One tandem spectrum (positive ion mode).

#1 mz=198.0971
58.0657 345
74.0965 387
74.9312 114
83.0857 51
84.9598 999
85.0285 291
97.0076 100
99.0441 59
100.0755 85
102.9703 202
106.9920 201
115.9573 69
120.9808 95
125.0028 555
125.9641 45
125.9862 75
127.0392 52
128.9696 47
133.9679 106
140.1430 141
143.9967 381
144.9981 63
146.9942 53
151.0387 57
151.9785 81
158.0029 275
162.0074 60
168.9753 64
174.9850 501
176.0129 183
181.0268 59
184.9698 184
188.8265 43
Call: Best ion formula, uncertain: C6H16NO6+. A better scan would help confirm this. Some main peaks are unassigned, so the spectrum may be mixed. Elutes at 17 s.

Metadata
Run details: blank injection
